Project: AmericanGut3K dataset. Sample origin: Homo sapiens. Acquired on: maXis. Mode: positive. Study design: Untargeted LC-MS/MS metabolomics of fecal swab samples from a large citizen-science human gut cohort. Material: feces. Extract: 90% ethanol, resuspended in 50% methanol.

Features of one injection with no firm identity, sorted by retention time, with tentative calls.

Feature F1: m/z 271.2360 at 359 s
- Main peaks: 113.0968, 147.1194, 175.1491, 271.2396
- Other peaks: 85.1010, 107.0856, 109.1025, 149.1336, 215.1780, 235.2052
Low-mass fragments fit 85.1010 C6H13+. No formula scored well. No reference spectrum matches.

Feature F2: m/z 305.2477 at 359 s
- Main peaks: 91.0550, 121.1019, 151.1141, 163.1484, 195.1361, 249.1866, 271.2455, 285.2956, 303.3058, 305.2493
Composition C20H33O2+; not identified further.

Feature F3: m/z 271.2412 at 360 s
- Main peaks: 95.0848 [C7H11+], 109.1020 [C8H13+], 121.1019 [C9H13+], 145.1006 [C11H13+], 149.1336 [C11H17+], 161.1343, 163.1470, 271.2418 [C20H31+ (precursor)]
- Other peaks: 113.0944, 119.0859 [C9H11+]
Composition C20H31+; not identified further. This scan alone may not settle the call.

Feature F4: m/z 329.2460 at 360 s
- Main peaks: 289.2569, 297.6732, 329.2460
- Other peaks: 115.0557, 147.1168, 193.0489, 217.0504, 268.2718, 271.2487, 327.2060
Ion formula probably C20H34NaO2+. This scan alone may not settle the call.

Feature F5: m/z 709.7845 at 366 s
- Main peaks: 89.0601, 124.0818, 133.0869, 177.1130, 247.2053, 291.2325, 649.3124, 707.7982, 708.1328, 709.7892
Low-mass fragments fit 89.0601 C4H9O2+. No formula scored well. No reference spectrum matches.

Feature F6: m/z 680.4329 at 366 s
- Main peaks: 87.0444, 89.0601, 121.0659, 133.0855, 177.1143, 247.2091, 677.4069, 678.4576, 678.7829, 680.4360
Low-mass fragments fit 89.0601 C4H9O2+, 87.0444 C4H7O2+. No formula scored well. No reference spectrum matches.

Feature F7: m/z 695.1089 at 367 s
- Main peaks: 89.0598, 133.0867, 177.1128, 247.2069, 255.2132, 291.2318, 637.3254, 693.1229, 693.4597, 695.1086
Low-mass fragments fit 89.0598 C4H9O2+. No formula scored well. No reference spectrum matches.

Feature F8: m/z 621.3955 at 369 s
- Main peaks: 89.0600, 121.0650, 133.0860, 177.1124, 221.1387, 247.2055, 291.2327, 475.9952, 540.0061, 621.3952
Low-mass fragments fit 121.0650 C8H9O+, 89.0600 C4H9O2+. Candidate ion formulas, none certain: C30H57N2O11+ (score 0.13, explains 54%). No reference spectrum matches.

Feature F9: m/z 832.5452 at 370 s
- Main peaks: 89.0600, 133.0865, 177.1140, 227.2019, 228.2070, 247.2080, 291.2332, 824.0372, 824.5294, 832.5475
Low-mass fragments fit 89.0600 C4H9O2+. No formula scored well. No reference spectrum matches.

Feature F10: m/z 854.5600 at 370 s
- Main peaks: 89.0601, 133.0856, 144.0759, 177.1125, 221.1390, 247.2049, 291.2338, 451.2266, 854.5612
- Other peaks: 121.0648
Low-mass fragments fit 121.0648 C8H9O+, 89.0601 C4H9O2+. No formula scored well. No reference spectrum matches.

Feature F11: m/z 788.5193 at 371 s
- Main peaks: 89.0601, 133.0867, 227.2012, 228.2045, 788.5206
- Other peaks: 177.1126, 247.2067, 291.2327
Low-mass fragments fit 89.0601 C4H9O2+. No formula scored well. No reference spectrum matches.

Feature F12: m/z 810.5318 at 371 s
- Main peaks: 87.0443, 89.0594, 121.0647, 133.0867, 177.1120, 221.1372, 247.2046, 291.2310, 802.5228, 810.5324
Low-mass fragments fit 121.0647 C8H9O+, 89.0594 C4H9O2+, 87.0443 C4H7O2+. No formula scored well. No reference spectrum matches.

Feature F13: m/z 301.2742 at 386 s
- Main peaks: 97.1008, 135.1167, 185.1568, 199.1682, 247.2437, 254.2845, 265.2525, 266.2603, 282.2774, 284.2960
Ion C18H37O3+, likely [M+H]+ of C18H36O3; structure open.

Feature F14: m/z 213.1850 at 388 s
- Main peaks: 81.0693 [C6H9+], 83.0859 [C6H11+], 95.0878, 97.1004 [C7H13+], 107.0855 [C8H11+], 139.1169, 157.1198, 177.1633 [C13H21+], 195.1754 [C13H23O+], 213.1844 [C13H25O2+ (precursor)]
Ion C13H25O2+, likely [M+H]+ of C13H24O2; structure open. Class: Lactones.

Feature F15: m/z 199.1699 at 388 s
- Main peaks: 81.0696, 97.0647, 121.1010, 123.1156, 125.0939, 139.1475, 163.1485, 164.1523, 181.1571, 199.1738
Losses from the precursor: 2 H2O to 163.1485. Low-mass fragments fit 97.0647 C6H9O+, 81.0696 C6H9+. No formula scored well. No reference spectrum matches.

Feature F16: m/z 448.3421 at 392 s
- Main peaks: 120.0808 [C8H10N+], 166.0870 [C9H12NO2+], 430.3289, 431.3361
- Other peaks: 121.0895, 165.0930, 167.0895, 265.2534 [C18H33O+], 384.3194
Composition C27H46NO4+; not identified further. This scan alone may not settle the call.

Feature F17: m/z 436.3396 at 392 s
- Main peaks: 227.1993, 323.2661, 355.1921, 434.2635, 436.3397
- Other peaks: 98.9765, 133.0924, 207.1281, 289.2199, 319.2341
Composition C24H47NNaO4+; not identified further. Another ion of the same compound would help confirm this.

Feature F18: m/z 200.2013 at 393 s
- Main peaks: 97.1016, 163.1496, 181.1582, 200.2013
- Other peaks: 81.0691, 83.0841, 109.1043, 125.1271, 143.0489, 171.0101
Ion formula probably C12H26NO+.

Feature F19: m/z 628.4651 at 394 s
- Main peaks: 133.0879, 177.1143 [C11H15NO+•], 227.2010 [C14H27O2+], 241.2161 [C15H29O2+], 309.2793 [C20H37O2+], 324.2567, 325.2683, 326.2798, 626.4451, 628.4592 [C31H66NO11+ (precursor)]
Ion formula probably C31H66NO11+. This spectrum alone may not be enough to confirm it.

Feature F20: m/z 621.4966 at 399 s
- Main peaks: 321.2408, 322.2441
Ion formula probably C36H68NaO6+. What was isolated is the M+2 isotope of that ion.

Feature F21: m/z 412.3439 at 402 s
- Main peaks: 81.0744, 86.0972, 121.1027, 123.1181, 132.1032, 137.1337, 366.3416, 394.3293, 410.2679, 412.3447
Composition C24H46NO4+; not identified further. This scan alone may not settle the call.

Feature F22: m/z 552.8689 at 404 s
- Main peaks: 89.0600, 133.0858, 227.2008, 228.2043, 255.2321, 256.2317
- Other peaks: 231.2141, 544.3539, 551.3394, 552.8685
Low-mass fragments fit 89.0600 C4H9O2+. No formula scored well. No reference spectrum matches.

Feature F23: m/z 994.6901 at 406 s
- Main peaks: 255.2319 [C16H31O2+], 256.2371, 994.6874 [C48H100NO19+ (precursor)]
- Other peaks: 89.0600 [C4H9O2+], 133.0866
Tentatively CCCCCCCCCCCCCC(=O)OCCOCCOCCOCCOCCOCCOCCOCCOCCOCCOCCOCCOCCOCCOCCOCCOCCO or a related isomer (C48H96O19, [M+NH4]+).
Candidates for C48H96O19 [M+NH4]+, with the chance of each: 0.67 CCCCCCCCCCCCCC(=O)OCCOCCOCCOCCOCCOCCOCCOCCOCCOCCOCCOCCOCCOCCOCCOCCOCCO | 0.33 other

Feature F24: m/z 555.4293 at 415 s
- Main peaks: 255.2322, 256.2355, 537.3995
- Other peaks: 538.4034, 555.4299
Candidate ion formulas, none certain: C33H55N4O3+ (score 0.14, explains 64%). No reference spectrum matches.

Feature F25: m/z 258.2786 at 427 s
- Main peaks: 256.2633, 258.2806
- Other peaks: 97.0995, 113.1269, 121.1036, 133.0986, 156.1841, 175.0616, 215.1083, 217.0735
Ion formula probably C16H36NO+. This scan alone may not settle the call.

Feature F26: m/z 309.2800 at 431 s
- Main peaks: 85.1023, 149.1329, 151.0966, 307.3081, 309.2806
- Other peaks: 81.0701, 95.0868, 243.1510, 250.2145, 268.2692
Ion formula probably C20H37O2+. This scan alone may not settle the call.

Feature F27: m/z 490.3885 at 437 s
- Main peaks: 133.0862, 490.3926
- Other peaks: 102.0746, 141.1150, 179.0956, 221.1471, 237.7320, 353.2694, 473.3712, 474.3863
Ion formula probably C30H52NO4+. This scan alone may not settle the call.

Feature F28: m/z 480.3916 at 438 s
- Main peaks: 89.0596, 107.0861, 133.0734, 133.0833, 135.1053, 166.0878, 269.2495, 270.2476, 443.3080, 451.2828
Low-mass fragments fit 107.0861 C8H11+, 89.0596 C4H9O2+. No formula scored well. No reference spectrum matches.

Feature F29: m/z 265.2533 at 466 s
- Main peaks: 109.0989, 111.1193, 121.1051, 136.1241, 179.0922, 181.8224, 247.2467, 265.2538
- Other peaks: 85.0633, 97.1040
Composition C18H33O+; not identified further.

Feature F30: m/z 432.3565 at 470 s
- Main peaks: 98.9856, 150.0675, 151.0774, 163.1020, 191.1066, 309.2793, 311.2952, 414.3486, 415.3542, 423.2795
Ion formula probably C26H46N3O2+. This scan alone may not settle the call.
